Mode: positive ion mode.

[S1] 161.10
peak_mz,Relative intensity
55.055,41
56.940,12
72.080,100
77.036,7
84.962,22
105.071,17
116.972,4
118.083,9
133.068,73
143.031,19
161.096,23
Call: Reads as inorganic or metal-containing ion. A better scan would help confirm this. Eluted at 3.5 min.

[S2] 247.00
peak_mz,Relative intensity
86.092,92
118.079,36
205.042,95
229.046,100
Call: Reads as inorganic or metal-containing ion. A better scan would help confirm this. Eluted at 3.4 min.

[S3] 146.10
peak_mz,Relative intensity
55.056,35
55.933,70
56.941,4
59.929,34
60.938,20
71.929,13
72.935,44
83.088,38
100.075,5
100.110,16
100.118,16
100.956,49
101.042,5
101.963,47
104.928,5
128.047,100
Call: Reads as inorganic or metal-containing ion. A better scan would help confirm this. Eluted at 3.4 min.

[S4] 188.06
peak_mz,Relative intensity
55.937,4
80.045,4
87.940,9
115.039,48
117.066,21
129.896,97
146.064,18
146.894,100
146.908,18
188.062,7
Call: Reads as inorganic or metal-containing ion. Eluted at 3.5 min.

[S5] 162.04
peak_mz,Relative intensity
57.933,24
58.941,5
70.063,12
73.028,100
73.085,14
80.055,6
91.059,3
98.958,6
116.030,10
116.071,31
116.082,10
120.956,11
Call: Fragments with one fitting formula: 73.028 C3H5O2+. No confident formula. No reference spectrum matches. Eluted at 3.5 min.

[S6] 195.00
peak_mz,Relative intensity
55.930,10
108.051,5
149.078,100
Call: Reads as inorganic or metal-containing ion. A better scan would help confirm this. Eluted at 3.4 min.

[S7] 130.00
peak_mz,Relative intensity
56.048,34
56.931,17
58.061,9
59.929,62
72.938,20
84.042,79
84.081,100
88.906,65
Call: Reads as inorganic or metal-containing ion. A better scan would help confirm this. Eluted at 3.4 min.

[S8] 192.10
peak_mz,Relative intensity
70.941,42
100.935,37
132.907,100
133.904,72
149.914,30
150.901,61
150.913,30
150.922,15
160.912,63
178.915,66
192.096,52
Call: Reads as inorganic or metal-containing ion. A better scan would help confirm this. Eluted at 3.5 min.

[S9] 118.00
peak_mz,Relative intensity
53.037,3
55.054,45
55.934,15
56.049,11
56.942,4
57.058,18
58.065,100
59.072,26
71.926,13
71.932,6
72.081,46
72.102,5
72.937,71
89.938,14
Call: Reads as inorganic or metal-containing ion. A better scan would help confirm this. Eluted at 3.4 min.

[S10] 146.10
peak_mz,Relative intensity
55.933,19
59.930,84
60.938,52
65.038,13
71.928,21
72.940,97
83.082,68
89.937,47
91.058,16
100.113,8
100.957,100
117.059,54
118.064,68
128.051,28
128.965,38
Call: Reads as inorganic or metal-containing ion. A better scan would help confirm this. Eluted at 3.5 min.

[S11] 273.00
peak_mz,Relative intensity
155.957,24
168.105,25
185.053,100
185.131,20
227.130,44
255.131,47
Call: Reads as inorganic or metal-containing ion. A better scan would help confirm this. Eluted at 3.5 min.

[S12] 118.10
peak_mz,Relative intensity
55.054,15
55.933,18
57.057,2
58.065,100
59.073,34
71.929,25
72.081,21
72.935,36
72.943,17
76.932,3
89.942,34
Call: No confident formula. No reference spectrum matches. Eluted at 3.5 min.

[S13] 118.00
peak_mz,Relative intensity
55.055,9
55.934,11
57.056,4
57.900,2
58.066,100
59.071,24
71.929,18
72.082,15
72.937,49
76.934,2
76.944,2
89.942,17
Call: Reads as inorganic or metal-containing ion. Eluted at 3.5 min.

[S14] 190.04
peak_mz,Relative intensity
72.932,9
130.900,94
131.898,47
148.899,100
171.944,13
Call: Reads as inorganic or metal-containing ion. A better scan would help confirm this. Eluted at 3.5 min.

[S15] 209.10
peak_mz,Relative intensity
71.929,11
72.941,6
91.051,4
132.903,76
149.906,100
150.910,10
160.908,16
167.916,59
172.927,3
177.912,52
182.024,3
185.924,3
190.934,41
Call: Reads as inorganic or metal-containing ion. Eluted at 3.4 min.

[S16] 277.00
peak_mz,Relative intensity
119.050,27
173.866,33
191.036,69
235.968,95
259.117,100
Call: Reads as inorganic or metal-containing ion. A better scan would help confirm this. Eluted at 3.5 min.

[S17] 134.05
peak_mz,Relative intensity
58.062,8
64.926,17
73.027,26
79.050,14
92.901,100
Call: Reads as inorganic or metal-containing ion. A better scan would help confirm this. Eluted at 3.5 min.

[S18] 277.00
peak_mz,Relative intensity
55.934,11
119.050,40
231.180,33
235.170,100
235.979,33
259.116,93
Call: Reads as inorganic or metal-containing ion. A better scan would help confirm this. Eluted at 3.4 min.

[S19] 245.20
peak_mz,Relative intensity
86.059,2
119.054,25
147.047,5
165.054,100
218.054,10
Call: Reads as inorganic or metal-containing ion. A better scan would help confirm this. Eluted at 3.4 min.

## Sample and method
Sample origin: Mus musculus
Mass spectrometer: ABI Sciex 5600 TripleTOF
This injection: treatment: none (chow diet); genotype: wild type; material: serum; chromatography: Reversed phase; ACQUITY UPLC BEH C18 (100 x 2.1mm,1.7um)
Data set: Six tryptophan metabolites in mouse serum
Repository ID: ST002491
